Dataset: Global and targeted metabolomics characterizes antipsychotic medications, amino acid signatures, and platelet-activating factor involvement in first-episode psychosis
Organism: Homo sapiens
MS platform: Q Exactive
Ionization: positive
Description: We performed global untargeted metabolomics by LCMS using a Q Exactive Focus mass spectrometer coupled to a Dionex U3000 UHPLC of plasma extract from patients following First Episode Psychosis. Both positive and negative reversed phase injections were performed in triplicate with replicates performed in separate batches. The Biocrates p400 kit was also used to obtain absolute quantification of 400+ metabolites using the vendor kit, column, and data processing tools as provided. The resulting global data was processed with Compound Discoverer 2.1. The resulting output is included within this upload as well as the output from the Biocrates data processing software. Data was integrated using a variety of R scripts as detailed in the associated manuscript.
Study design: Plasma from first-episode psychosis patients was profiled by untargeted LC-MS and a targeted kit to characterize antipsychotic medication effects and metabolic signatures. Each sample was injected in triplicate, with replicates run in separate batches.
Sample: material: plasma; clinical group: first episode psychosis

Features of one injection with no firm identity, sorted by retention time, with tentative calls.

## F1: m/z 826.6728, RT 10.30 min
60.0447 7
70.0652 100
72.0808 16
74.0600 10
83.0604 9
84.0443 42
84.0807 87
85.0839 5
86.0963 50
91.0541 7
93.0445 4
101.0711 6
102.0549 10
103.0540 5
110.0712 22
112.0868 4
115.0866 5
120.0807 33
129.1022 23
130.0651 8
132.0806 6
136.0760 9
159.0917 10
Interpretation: By mass alone: 159.0917 C10H11N2+, 136.0760 C8H10NO+, 132.0806 C9H10N+, 130.0651 C9H8N+, 129.1022 C6H13N2O+, 120.0807 C8H10N+, 110.0712 C5H8N3+, 102.0549 C4H8NO2+, 101.0711 C4H9N2O+, 91.0541 C7H7+, 86.0963 C5H12N+, 84.0807 C5H10N+, 84.0443 C4H6NO+, 83.0604 C4H7N2+, 74.0600 C3H8NO+, 72.0808 C4H10N+, 70.0652 C4H8N+, 60.0447 C2H6NO+. Possible markers: 120.0807 (phenylalanine immonium), 110.0712 (histidine immonium), 86.0963 (leucine or isoleucine immonium). No confident formula. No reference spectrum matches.

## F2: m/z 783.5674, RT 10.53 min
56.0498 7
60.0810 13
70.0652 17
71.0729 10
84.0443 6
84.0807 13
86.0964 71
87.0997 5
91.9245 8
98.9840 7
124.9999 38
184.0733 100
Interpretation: Best ion formula, uncertain: C42H82NNaO8P+. What was isolated is the M+1 isotope of that ion. Confidence 0.60.

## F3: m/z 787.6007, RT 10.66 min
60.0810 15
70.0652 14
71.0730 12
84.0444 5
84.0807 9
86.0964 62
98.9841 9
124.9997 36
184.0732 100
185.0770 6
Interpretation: Ion formula C44H85NO8P+; adduct and structure open. What was isolated is the M+1 isotope of that ion. Confidence 0.97.

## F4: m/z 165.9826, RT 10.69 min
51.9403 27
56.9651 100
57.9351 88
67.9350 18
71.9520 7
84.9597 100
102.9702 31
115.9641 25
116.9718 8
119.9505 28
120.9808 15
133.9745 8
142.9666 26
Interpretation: Reads as inorganic or metal-containing ion. Confidence 0.80.

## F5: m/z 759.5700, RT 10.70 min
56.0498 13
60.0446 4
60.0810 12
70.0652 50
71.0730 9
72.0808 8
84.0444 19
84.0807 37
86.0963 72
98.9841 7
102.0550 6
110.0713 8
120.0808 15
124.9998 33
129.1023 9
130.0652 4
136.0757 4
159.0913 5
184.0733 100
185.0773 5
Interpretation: Probably PC 34:2, C42H80NO8P, as [M+H]+. What was isolated is the M+1 isotope of that ion. Confidence 0.80.

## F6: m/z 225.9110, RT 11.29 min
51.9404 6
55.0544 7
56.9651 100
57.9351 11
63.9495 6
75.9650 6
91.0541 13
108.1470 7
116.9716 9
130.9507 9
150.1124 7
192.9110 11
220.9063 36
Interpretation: Reads as inorganic or metal-containing ion. Confidence 0.80.

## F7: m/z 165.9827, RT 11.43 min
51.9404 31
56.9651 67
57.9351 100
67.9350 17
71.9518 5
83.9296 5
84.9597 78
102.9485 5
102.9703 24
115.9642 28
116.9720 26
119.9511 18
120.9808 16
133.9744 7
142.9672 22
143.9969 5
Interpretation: Reads as inorganic or metal-containing ion. Confidence 0.80.

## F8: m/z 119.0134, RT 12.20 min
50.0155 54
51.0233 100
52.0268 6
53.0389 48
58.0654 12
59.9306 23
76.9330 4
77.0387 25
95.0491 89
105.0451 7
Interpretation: By mass alone: 53.0389 C4H5+. No confident formula. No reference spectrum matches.
